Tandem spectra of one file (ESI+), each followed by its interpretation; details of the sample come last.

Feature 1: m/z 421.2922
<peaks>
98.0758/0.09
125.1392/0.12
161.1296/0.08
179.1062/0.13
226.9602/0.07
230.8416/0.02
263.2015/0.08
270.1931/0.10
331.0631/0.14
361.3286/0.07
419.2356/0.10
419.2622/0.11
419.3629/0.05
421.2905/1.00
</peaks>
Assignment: Ion formula probably C23H42NaO5+. Another ion of the same compound would help confirm this. It comes off at 456 s.

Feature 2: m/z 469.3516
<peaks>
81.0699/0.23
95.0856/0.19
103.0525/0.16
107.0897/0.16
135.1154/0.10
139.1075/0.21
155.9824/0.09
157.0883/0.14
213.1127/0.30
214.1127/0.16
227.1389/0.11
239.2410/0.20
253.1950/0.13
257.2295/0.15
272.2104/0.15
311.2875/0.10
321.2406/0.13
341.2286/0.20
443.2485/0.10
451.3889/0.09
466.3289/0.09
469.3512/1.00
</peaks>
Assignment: Ion formula probably C27H49O6+. It comes off at 454 s.

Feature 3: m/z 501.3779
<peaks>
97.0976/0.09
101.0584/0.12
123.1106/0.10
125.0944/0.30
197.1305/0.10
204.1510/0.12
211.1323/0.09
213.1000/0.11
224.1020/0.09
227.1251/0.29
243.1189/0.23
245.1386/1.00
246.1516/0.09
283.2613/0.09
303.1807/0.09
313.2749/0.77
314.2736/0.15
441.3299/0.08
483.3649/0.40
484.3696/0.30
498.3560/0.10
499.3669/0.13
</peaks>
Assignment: Ion formula probably C28H53O7+. It comes off at 459 s.
Assigned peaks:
- 101.0584 C5H9O2+
- 204.1510 C14H20O+•
- 211.1323 C12H19O3+
- 245.1386 C12H21O5+
- 283.2613 C18H35O2+
- 303.1807 C15H27O6+
- 313.2749 C19H37O3+
- 483.3649 C28H51O6+

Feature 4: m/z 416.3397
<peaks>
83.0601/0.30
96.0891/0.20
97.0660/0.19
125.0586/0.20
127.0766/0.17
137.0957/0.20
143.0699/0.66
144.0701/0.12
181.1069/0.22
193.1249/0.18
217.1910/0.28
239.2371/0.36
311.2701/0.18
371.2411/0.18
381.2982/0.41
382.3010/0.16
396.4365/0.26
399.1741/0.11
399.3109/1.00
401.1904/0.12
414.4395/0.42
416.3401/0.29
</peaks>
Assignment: Ion formula probably C23H46NO5+. This scan alone may not settle the call. Estimated probability 0.69. It comes off at 457 s.
Assigned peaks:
- 97.0660 C6H9O+
- 125.0586 C7H9O2+
- 137.0957 C9H13O+
- 143.0699 C7H11O3+
- 181.1069 C7H17O5+
- 239.2371 C16H31O+
- 381.2982 C23H41O4+
- 399.3109 C23H43O5+
- 416.3401 C23H46NO5+ (precursor)

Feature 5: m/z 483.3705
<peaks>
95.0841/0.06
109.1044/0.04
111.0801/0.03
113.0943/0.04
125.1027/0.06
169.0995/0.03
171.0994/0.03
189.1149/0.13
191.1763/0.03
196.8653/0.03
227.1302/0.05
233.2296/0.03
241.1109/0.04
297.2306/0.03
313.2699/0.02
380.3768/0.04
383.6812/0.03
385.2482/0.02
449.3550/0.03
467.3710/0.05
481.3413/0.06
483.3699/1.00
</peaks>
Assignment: Ion formula C28H51O6+; adduct and structure open. May be an in-source fragment. It comes off at 461 s.

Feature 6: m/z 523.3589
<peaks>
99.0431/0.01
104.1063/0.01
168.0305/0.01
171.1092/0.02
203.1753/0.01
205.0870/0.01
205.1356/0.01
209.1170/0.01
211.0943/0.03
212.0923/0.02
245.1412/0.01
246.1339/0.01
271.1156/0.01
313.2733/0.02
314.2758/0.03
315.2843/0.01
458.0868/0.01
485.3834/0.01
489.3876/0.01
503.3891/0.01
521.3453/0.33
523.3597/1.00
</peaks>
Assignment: Ion formula probably C28H52NaO7+. Another ion of the same compound would help confirm this. It comes off at 460 s.

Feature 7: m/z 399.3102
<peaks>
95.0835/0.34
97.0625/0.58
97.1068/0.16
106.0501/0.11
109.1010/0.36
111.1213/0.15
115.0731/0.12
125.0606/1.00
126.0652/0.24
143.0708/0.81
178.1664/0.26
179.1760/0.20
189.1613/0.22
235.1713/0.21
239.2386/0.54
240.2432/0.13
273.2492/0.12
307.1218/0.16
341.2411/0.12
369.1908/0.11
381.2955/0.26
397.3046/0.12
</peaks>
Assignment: Ion formula probably C23H43O5+. It comes off at 457 s.

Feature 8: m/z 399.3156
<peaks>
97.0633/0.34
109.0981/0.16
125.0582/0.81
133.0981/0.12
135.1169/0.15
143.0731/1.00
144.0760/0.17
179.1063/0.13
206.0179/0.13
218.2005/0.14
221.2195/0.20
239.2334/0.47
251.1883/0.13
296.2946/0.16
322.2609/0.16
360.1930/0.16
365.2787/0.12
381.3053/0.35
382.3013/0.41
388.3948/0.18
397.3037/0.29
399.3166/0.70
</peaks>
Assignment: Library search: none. Formula: undetermined. Neutral losses: H2O to 381.3053. Fragments with one fitting formula: 135.1169 C10H15+. It comes off at 456 s.

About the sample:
Source: Homo sapiens
Instrument: maXis
Preparation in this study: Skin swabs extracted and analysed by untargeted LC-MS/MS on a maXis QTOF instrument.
Material: skin swab
Clinical group: psoriasis
Project: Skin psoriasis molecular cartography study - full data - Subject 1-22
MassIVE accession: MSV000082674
